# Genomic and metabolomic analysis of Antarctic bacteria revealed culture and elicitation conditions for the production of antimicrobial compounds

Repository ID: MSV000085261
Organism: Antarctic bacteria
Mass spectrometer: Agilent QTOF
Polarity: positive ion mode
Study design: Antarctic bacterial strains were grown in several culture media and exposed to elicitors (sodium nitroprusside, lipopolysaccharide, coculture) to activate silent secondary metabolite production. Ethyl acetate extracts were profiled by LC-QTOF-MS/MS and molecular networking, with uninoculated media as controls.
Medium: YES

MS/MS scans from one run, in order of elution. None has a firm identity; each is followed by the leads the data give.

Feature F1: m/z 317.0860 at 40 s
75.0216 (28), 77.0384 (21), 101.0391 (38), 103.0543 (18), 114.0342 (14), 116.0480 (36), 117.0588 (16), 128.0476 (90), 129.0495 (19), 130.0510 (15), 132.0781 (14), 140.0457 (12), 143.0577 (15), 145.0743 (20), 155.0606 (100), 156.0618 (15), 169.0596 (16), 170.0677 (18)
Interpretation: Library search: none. No formula scored well. Low-mass fragments fit 103.0543 C8H7+, 101.0391 C8H5+, 77.0384 C6H5+.

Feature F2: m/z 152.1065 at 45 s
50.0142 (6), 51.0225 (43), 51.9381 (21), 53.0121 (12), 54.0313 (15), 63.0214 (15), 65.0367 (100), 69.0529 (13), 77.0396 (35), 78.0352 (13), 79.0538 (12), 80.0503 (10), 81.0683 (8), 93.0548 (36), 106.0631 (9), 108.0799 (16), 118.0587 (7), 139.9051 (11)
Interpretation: Likely formula C9H13NO ([M+H]+, ion C9H14NO+). Some main peaks are unassigned, so the spectrum may be mixed.

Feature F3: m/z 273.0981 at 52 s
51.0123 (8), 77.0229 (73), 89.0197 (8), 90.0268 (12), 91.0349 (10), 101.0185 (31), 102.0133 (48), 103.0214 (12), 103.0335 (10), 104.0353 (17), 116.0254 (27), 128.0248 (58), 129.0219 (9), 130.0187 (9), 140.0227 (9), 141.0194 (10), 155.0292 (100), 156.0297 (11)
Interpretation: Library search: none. No formula scored well. Low-mass fragments fit 77.0229 C2H5O3+.

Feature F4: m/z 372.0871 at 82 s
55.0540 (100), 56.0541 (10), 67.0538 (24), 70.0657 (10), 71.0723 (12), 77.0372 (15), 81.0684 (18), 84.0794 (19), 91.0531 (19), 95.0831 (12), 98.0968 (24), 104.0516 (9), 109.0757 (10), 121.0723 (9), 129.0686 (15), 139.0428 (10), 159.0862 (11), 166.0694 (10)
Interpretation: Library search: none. No formula scored well. Low-mass fragments fit 98.0968 C6H12N+, 84.0794 C5H10N+, 70.0657 C4H8N+, 55.0540 C4H7+. Commonly read as 84.0794 (lysine or pipecolate immonium), though other structures fit.

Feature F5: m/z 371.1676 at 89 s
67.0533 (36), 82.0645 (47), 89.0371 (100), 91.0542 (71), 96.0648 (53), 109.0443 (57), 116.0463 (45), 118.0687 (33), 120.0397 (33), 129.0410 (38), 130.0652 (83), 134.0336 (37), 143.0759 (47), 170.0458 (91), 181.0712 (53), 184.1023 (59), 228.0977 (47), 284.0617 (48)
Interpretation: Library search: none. No formula scored well. Low-mass fragments fit 130.0652 C9H8N+, 91.0542 C7H7+. Commonly read as 130.0652 (indole methylene), 91.0542 (benzyl or tropylium), though other structures fit.

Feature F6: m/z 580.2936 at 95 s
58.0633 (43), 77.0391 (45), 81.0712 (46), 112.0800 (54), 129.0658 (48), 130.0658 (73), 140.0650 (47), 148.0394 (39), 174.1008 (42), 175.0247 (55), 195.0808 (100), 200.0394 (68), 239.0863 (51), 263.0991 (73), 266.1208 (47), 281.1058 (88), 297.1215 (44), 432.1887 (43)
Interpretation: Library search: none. No formula scored well. Low-mass fragments fit 81.0712 C6H9+, 77.0391 C6H5+, 58.0633 C3H8N+.

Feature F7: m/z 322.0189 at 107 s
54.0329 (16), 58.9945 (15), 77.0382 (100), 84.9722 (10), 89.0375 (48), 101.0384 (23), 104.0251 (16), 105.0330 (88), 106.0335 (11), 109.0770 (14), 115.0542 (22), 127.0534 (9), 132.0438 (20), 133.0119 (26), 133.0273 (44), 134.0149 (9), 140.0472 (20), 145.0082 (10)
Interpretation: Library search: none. No formula scored well. Low-mass fragments fit 115.0542 C9H7+, 109.0770 C6H9N2+, 101.0384 C8H5+, 54.0329 C3H4N+.

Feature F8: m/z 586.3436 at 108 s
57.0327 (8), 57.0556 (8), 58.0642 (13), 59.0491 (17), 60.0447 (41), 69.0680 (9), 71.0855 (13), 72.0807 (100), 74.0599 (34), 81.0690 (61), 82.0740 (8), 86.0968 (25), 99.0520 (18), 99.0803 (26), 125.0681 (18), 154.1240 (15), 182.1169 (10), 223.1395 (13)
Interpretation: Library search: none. No formula scored well. Low-mass fragments fit 86.0968 C5H12N+, 74.0599 C3H8NO+, 72.0807 C4H10N+, 71.0855 C5H11+, 60.0447 C2H6NO+, 59.0491 C3H7O+, 58.0642 C3H8N+, 57.0327 C3H5O+. Commonly read as 86.0968 (leucine or isoleucine immonium), though other structures fit.

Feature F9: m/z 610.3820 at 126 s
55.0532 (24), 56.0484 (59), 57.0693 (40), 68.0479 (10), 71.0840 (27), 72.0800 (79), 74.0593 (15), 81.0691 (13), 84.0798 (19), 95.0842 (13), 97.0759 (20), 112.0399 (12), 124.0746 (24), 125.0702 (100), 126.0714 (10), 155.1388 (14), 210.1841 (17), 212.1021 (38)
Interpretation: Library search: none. No formula scored well. Low-mass fragments fit 112.0399 C5H6NO2+, 97.0759 C5H9N2+, 84.0798 C5H10N+, 74.0593 C3H8NO+, 72.0800 C4H10N+, 71.0840 C5H11+, 57.0693 C4H9+, 56.0484 C3H6N+, 55.0532 C4H7+. Commonly read as 84.0798 (lysine or pipecolate immonium), though other structures fit.

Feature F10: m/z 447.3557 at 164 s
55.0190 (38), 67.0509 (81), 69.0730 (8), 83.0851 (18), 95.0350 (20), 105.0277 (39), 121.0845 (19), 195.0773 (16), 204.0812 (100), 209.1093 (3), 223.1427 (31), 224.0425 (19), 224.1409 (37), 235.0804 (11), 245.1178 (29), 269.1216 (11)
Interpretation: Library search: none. No formula scored well. Low-mass fragments fit 121.0845 C5H13O3+, 83.0851 C6H11+, 55.0190 C3H3O+.

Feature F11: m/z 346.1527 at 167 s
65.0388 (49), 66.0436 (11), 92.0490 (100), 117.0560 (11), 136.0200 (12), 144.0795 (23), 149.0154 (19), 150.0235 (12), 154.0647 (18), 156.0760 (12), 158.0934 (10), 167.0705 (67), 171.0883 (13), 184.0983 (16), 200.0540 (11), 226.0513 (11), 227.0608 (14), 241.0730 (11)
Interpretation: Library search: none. No formula scored well. Neutral losses: C6H10O5 to 184.0983. Low-mass fragments fit 65.0388 C5H5+.

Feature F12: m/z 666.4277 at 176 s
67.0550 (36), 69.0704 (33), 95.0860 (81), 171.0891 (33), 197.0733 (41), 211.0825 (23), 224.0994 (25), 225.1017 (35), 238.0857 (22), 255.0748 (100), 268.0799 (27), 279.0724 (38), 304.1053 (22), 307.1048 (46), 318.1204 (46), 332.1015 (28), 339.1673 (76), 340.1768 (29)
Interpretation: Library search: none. No formula scored well. Low-mass fragments fit 95.0860 C7H11+, 69.0704 C5H9+, 67.0550 C5H7+.
